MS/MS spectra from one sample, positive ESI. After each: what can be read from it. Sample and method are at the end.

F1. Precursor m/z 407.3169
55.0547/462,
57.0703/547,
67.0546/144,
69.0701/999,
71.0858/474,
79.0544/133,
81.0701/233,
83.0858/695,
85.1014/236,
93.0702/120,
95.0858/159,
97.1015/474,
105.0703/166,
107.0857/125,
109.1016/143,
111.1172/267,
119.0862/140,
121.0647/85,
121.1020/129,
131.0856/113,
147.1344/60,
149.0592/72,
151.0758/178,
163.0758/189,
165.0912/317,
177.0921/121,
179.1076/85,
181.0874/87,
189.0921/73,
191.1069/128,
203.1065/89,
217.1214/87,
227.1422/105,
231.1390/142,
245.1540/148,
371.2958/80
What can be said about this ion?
Tentative formulas, best first: C25H43O4+ (score 0.54, explains 93%). Under C25H43O4+: fragments: 371.2958 C25H39O2+, 217.1214 C14H17O2+, 203.1065 C13H15O2+, 191.1069 C12H15O2+, 189.0921 C12H13O2+, 181.0874 C10H13O3+, 179.1076 C11H15O2+, 177.0921 C11H13O2+, 165.0912 C10H13O2+, 163.0758 C10H11O2+, 151.0758 C9H11O2+, 149.0592 C9H9O2+, 131.0856 C10H11+, 121.1020 C9H13+, 121.0647 C8H9O+, 119.0862 C9H11+, 111.1172 C8H15+, 109.1016 C8H13+, 107.0857 C8H11+, 105.0703 C8H9+, 97.1015 C7H13+, 95.0858 C7H11+, 93.0702 C7H9+, 85.1014 C6H13+, 83.0858 C6H11+, 81.0701 C6H9+, 79.0544 C6H7+, 71.0858 C5H11+, 69.0701 C5H9+, 67.0546 C5H7+, 57.0703 C4H9+, 55.0547 C4H7+. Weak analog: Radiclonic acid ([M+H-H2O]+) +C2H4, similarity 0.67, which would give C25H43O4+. Retention time: 7.7 min.

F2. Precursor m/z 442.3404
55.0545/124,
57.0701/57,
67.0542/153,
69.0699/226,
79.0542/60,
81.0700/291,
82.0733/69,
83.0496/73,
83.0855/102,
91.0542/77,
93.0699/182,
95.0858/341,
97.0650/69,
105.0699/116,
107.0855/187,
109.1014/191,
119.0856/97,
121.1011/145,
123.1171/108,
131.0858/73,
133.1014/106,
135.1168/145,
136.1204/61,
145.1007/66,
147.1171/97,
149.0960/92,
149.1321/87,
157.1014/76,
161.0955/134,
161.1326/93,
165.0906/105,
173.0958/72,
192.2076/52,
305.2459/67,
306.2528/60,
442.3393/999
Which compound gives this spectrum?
Low-mass fragments fit 133.1014 C10H13+, 131.0858 C10H11+, 95.0858 C7H11+, 83.0855 C6H11+, 81.0700 C6H9+, 69.0699 C5H9+, 57.0701 C4H9+, 55.0545 C4H7+. Retention time: 8.6 min.

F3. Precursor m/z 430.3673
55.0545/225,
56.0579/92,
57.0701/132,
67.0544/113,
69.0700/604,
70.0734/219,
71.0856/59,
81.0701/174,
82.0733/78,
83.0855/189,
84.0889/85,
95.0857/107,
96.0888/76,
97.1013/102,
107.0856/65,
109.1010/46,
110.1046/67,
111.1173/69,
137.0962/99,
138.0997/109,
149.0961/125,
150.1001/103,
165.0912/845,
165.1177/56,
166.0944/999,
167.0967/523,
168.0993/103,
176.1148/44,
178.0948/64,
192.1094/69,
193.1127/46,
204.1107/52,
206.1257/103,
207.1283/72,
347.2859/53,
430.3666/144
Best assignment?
Low-mass fragments fit 111.1173 C8H15+, 97.1013 C7H13+, 95.0857 C7H11+, 83.0855 C6H11+, 81.0701 C6H9+, 71.0856 C5H11+, 69.0700 C5H9+, 67.0544 C5H7+, 57.0701 C4H9+, 55.0545 C4H7+. Retention time: 8.9 min.

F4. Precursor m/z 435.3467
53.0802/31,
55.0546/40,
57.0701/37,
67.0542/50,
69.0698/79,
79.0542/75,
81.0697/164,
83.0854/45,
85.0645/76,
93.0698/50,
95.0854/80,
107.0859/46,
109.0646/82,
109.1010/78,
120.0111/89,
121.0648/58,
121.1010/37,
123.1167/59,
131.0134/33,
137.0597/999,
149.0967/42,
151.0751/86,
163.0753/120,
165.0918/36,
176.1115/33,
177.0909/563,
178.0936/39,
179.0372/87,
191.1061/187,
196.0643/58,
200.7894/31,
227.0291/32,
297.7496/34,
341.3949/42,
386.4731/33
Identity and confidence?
Tentative composition C27H47O4+. Confidence 0.73. Retention time: 8.1 min.
Structure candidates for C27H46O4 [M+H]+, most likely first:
[16]-Gingerol, CCCCCCCCCCCCCCCC(O)CC(=O)CCc1ccc(O)c(OC)c1 35%
Cc1cc(O)cc2c1OC(C)(CCCC(C)CCCC(C)CCCC(CO)CO)CC2 5%
not listed 60%
Peaks:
55.0546 C4H7+
67.0542 C5H7+
69.0698 C5H9+
79.0542 C6H7+
81.0697 C6H9+
83.0854 C6H11+
85.0645 C5H9O+
93.0698 C7H9+
95.0854 C7H11+
107.0859 C8H11+
109.0646 C7H9O+
109.1010 C8H13+
121.0648 C8H9O+
123.1167 C9H15+
137.0597 C8H9O2+
149.0967 C10H13O+
151.0751 C9H11O2+
163.0753 C10H11O2+
177.0909 C11H13O2+
191.1061 C12H15O2+

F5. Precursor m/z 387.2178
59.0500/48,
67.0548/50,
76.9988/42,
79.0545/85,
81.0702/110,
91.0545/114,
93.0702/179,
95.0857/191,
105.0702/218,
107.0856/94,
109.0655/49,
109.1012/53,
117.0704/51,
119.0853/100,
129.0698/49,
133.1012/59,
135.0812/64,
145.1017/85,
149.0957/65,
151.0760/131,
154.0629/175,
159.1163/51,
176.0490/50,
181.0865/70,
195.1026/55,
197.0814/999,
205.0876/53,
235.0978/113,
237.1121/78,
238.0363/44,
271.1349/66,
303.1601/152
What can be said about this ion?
Tentative composition C16H36O8P+. This spectrum alone may not be enough to confirm it. Confidence 0.55. Retention time: 7.6 min.
Structure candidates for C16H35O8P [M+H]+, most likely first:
bis[2-(2-butoxyethoxy)ethyl] hydrogen phosphate, CCCCOCCOCCOP(=O)(O)OCCOCCOCCCC 30%
not listed 70%
Peaks:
59.0500 C3H7O+
67.0548 C5H7+
79.0545 C6H7+
81.0702 C6H9+
91.0545 C7H7+
93.0702 C7H9+
95.0857 C7H11+
105.0702 C8H9+
107.0856 C8H11+
109.0655 C7H9O+
109.1012 C8H13+
117.0704 C9H9+
119.0853 C9H11+
129.0698 C10H9+
133.1012 C10H13+
135.0812 C9H11O+
145.1017 C11H13+
149.0957 C10H13O+
151.0760 C9H11O2+
159.1163 C12H15+
181.0865 C10H13O3+
195.1026 C11H15O3+
197.0814 C10H13O4+
205.0876 C12H13O3+
237.1121 C13H17O4+
303.1601 C11H28O7P+

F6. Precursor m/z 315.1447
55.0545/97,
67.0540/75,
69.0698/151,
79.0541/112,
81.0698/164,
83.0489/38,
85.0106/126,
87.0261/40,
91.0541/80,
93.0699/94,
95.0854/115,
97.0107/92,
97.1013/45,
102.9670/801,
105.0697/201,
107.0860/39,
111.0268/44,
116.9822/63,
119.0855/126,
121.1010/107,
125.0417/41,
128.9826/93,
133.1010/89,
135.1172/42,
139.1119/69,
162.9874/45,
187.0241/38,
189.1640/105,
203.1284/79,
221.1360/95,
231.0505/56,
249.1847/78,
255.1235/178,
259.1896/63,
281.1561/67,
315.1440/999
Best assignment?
Tentative composition C18H20NO4+. What was isolated is the M+1 isotope of that ion. Retention time: 8.2 min.

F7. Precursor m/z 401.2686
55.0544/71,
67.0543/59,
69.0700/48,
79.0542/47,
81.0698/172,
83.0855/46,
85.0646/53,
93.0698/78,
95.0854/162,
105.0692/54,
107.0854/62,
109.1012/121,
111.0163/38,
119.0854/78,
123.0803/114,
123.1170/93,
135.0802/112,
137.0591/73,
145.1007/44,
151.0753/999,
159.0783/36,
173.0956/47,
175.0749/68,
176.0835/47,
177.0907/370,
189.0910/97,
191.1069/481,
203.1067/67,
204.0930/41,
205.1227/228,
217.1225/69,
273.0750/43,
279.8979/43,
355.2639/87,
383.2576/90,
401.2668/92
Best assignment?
[M+H]+ of C25H36O4; best candidate, uncertain: 11'-carboxy-gamma-tocotrienol, CC(=CCCC1(C)CCc2cc(O)c(C)c(C)c2O1)CCC=C(C)CCC(=O)O. Confidence 0.54. Retention time: 8.1 min.
Structure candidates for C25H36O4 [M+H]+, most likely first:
11'-carboxy-gamma-tocotrienol, CC(=CCCC1(C)CCc2cc(O)c(C)c(C)c2O1)CCC=C(C)CCC(=O)O 54%
not listed 46%
Peaks:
55.0544 C4H7+
67.0543 C5H7+
69.0700 C5H9+
79.0542 C6H7+
81.0698 C6H9+
83.0855 C6H11+
85.0646 C5H9O+
93.0698 C7H9+
95.0854 C7H11+
105.0692 C8H9+
107.0854 C8H11+
109.1012 C8H13+
119.0854 C9H11+
123.0803 C8H11O+
123.1170 C9H15+
135.0802 C9H11O+
137.0591 C8H9O2+
145.1007 C11H13+
151.0753 C9H11O2+
173.0956 C12H13O+
175.0749 C11H11O2+
177.0907 C11H13O2+
189.0910 C12H13O2+
191.1069 C12H15O2+
203.1067 C13H15O2+
205.1227 C13H17O2+
217.1225 C14H17O2+
355.2639 C24H35O2+
383.2576 C25H35O3+
401.2668 precursor

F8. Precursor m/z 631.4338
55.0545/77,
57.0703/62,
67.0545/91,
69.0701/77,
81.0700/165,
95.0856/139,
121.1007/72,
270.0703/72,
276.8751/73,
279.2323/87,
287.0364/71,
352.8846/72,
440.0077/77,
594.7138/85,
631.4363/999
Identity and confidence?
C36H64KO6+; most likely C36H64O6 as [M+K]+. No structure assigned. Another ion of the same compound would help confirm this. Confidence 0.81. Retention time: 9.1 min.
Peaks:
55.0545 C4H7+
57.0703 C4H9+
67.0545 C5H7+
69.0701 C5H9+
81.0700 C6H9+
95.0856 C7H11+
121.1007 C9H13+
279.2323 C18H31O2+
631.4363 precursor

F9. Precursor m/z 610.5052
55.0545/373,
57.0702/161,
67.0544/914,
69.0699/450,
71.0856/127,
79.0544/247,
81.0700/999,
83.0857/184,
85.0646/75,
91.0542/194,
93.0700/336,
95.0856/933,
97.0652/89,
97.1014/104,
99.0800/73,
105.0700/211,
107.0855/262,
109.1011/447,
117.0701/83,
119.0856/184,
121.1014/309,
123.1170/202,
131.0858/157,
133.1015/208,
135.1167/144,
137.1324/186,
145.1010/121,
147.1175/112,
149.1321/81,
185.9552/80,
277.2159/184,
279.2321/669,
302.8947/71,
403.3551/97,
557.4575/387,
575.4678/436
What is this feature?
Tentatively the lipid FA 36:4;O4 (C36H64O6, [M+NH4]+). Confidence 0.50. Retention time: 9.1 min.
Peaks:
55.0545 C4H7+
57.0702 C4H9+
67.0544 C5H7+
69.0699 C5H9+
71.0856 C5H11+
79.0544 C6H7+
81.0700 C6H9+
83.0857 C6H11+
85.0646 C5H9O+
91.0542 C7H7+
93.0700 C7H9+
95.0856 C7H11+
97.0652 C6H9O+
97.1014 C7H13+
99.0800 C6H11O+
105.0700 C8H9+
107.0855 C8H11+
109.1011 C8H13+
117.0701 C9H9+
119.0856 C9H11+
121.1014 C9H13+
123.1170 C9H15+
131.0858 C10H11+
133.1015 C10H13+
135.1167 C10H15+
137.1324 C10H17+
145.1010 C11H13+
147.1175 C11H15+
149.1321 C11H17+
277.2159 C18H29O2+
279.2321 C18H31O2+
403.3551 C27H47O2+
557.4575 C36H61O4+
575.4678 C36H63O5+

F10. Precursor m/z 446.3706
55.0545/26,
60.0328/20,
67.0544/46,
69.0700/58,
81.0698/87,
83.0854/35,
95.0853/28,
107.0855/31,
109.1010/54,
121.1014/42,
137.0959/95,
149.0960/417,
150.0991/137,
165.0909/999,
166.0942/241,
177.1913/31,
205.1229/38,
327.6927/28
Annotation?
C29H49O3+; most likely C29H48O3 as [M+H]+. No structure assigned. Class: Prenol lipids. What was isolated is the M+1 isotope of that ion. Confidence 0.81. Retention time: 8.1 min.

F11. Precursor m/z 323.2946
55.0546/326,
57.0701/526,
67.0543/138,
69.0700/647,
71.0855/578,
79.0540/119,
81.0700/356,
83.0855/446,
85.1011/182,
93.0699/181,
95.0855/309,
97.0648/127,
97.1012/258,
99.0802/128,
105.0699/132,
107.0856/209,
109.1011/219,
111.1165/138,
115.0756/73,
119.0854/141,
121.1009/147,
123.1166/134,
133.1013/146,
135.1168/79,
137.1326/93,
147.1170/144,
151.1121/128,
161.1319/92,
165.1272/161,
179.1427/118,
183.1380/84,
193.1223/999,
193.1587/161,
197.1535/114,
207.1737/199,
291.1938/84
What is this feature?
Tentative composition C21H39O2+. A better scan would help confirm this. Confidence 0.81. Retention time: 8.1 min.
Peaks:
55.0546 C4H7+
57.0701 C4H9+
67.0543 C5H7+
69.0700 C5H9+
71.0855 C5H11+
79.0540 C6H7+
81.0700 C6H9+
83.0855 C6H11+
85.1011 C6H13+
93.0699 C7H9+
95.0855 C7H11+
97.0648 C6H9O+
97.1012 C7H13+
99.0802 C6H11O+
105.0699 C8H9+
107.0856 C8H11+
109.1011 C8H13+
111.1165 C8H15+
115.0756 C6H11O2+
119.0854 C9H11+
121.1009 C9H13+
123.1166 C9H15+
133.1013 C10H13+
135.1168 C10H15+
137.1326 C10H17+
147.1170 C11H15+
151.1121 C10H15O+
161.1319 C12H17+
165.1272 C11H17O+
179.1427 C12H19O+
183.1380 C11H19O2+
193.1587 C13H21O+
197.1535 C12H21O2+
207.1737 C14H23O+

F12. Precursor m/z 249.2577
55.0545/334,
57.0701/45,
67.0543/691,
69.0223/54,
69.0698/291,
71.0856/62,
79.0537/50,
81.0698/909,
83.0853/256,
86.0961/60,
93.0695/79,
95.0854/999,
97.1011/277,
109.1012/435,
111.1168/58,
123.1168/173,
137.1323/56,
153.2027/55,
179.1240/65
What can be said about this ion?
Tentative composition C18H33+. A better scan would help confirm this. Confidence 0.88. Retention time: 8.4 min.
Peaks:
55.0545 C4H7+
57.0701 C4H9+
67.0543 C5H7+
69.0698 C5H9+
71.0856 C5H11+
79.0537 C6H7+
81.0698 C6H9+
83.0853 C6H11+
93.0695 C7H9+
95.0854 C7H11+
97.1011 C7H13+
109.1012 C8H13+
111.1168 C8H15+
123.1168 C9H15+
137.1323 C10H17+

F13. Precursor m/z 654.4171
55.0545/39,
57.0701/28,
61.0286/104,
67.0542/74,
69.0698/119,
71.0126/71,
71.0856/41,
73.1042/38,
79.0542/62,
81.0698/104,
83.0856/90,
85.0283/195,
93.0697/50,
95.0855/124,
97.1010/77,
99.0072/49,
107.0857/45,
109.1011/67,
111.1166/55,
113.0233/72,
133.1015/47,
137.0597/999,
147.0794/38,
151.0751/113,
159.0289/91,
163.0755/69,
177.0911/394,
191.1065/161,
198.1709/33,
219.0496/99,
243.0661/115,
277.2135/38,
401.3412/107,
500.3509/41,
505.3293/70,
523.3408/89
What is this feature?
Low-mass fragments fit 111.1166 C8H15+, 97.1010 C7H13+, 83.0856 C6H11+, 71.0126 C3H3O2+, 69.0698 C5H9+, 61.0286 C2H5O2+. Tentative formulas, best first: C42H56NO5+ (score 0.11, explains 96%). Retention time: 8.2 min.

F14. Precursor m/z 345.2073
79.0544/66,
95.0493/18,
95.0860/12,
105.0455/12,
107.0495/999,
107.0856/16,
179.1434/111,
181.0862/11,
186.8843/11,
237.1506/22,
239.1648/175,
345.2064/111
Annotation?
C21H29O4+; most likely C21H28O4 as [M+H]+. No structure assigned. Confidence 0.71. Retention time: 7.4 min.
Peaks:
79.0544 C6H7+
107.0495 C7H7O+
179.1434 C12H19O+
239.1648 C14H23O3+
345.2064 precursor

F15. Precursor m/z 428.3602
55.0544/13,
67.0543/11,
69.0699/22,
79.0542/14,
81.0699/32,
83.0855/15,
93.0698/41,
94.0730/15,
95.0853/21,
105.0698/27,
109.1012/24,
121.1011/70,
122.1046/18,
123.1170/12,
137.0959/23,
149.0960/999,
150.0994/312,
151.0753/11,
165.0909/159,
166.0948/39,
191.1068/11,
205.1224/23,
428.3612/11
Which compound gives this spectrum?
Composition C29H47O2+; not identified further. What was isolated is the M+1 isotope of that ion. Confidence 0.92. Retention time: 7.9 min.

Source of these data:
Organism: Mus musculus
Instrument: Q Exactive
Study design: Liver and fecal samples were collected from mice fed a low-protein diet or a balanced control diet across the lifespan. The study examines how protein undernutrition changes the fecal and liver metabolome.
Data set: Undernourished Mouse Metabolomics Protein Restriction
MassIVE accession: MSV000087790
